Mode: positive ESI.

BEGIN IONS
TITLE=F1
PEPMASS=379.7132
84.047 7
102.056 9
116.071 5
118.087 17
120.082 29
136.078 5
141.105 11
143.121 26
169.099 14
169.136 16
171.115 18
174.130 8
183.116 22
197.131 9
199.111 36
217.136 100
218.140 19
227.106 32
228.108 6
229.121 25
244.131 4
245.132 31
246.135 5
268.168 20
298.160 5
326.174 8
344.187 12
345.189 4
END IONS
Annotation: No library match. No formula scored well. Low-mass fragments fit 118.087 C5H12NO2+, 116.071 C5H10NO2+, 102.056 C4H8NO2+. Observed at 3.7 min.

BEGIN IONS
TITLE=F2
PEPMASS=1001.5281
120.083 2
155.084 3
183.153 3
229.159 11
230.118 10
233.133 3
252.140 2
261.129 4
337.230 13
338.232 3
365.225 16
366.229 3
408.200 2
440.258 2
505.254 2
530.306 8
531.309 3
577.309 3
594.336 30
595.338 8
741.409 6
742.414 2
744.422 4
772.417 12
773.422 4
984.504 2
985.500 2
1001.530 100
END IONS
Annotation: Likely formula C47H72N10O14 ([M+H]+, ion C47H73N10O14+). This scan alone may not settle the call. Confidence 0.71. Observed at 3.8 min.
Chance of each structure for C47H72N10O14 [M+H]+: CC(C)CC(NC(=O)C(NC(=O)C1CCCN1C(=O)C(CCC(=O)O)NC(=O)C(CCC(N)=O)NC(=O)C(N)Cc1ccc(O)cc1)C(C)C)C(=O)NCC(=O)N1CCCC1C(=O)NC(C(=O)O)C(C)C: 0.27 | other: 0.73
Annotated peaks: 1001.530 C47H73N10O14+ (precursor) | 985.500 C46H69N10O14+ (CH4 lost) | 984.504 C47H70N9O14+ (NH3 lost) | 233.133 C18H17+ | 229.159 C16H21O+ | 155.084 C12H11+

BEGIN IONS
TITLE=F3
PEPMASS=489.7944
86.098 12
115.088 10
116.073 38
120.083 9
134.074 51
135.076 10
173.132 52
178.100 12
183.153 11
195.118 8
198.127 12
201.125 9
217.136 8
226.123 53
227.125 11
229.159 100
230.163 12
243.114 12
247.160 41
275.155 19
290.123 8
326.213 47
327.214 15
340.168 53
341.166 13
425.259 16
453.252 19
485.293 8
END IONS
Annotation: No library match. No formula scored well. Low-mass fragments fit 115.088 C5H11N2O+, 86.098 C5H12N+. Observed at 3.9 min.

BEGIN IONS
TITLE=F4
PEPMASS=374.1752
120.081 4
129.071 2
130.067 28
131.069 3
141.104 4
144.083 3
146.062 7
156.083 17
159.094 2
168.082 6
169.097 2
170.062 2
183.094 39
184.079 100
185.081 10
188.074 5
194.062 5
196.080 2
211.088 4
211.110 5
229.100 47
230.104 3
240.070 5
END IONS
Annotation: Likely formula C19H23N3O5 ([M+H]+, ion C19H24N3O5+). Much of the strong signal is not assigned to this ion. Observed at 4.0 min.

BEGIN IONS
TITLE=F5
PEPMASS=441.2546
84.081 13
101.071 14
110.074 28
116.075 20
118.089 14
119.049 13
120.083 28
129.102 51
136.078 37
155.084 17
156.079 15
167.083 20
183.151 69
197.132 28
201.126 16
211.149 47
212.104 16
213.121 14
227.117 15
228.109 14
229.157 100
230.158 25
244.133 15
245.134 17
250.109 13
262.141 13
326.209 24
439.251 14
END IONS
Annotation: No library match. No formula scored well. Low-mass fragments fit 101.071 C4H9N2O+, 84.081 C5H10N+. Observed at 4.0 min.

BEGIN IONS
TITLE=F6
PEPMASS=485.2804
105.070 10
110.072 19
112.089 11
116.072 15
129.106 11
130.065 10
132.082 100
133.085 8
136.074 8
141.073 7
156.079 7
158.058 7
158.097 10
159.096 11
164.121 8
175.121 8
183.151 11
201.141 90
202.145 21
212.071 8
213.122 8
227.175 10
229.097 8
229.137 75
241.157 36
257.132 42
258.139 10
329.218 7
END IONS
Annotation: Likely formula C26H36N4O5 ([M+H]+, ion C26H37N4O5+). Class: Carboxylic acids and derivatives. This scan alone may not settle the call. Confidence 0.87. Observed at 4.0 min.
Annotated peaks: 329.218 C15H29N4O4+ (C11H8O lost) | 257.132 C20H17+ | 229.097 C13H13N2O2+ | 227.175 C12H23N2O2+ | 213.122 C10H17N2O3+ | 212.071 C13H10NO2+ | 201.141 C13H17N2+ | 183.151 C10H19N2O+ | 158.097 C11H12N+ | 132.082 C9H10N+ | 130.065 C9H8N+ | 116.072 C5H10NO2+ | 110.072 C5H8N3+ | 105.070 C8H9+

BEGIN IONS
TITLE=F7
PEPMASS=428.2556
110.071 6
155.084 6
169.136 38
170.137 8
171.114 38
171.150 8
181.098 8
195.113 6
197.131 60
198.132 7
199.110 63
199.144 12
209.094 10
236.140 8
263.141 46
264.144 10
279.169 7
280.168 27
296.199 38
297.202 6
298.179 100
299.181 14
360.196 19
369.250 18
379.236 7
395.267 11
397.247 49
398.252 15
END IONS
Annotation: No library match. Ranked ion formulas (unconfirmed): C24H34N3O4+ (score 0.19, explains 90%). Precursor loses C5H8 to 360.196. Low-mass fragments fit 169.136 C9H17N2O+. Observed at 4.0 min.

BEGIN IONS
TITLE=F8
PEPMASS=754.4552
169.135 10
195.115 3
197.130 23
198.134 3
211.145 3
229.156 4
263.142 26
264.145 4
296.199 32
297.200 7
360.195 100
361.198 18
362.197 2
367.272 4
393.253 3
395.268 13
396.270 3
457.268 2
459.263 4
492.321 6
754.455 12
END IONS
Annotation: Likely formula C39H59N7O8 ([M+H]+, ion C39H60N7O8+). Class: Polypeptides. Confidence 0.88. Observed at 4.0 min.
Chance of each structure for C39H59N7O8 [M+H]+: CC(C)C(N)C(=O)N1CCCC1C(=O)NC(C(=O)NC(C(=O)N1CCCC1C(=O)N1CCCC1C(=O)NC(Cc1ccccc1)C(=O)O)C(C)C)C(C)C (in silico): 0.12 | other: 0.88
Annotated peaks: 754.455 C39H60N7O8+ (precursor) | 229.156 C11H21N2O3+ | 197.130 C10H17N2O2+ | 169.135 C9H17N2O+

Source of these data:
Source given for the study: environmental samples
Mass spectrometer: maXis
Preparation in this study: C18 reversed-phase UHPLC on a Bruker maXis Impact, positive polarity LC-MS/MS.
Setting: cave
Material: bacterial isolate
Data set: Cave Bacteria Metabolic Profiling
Keywords: Cave Bacteria
Accession: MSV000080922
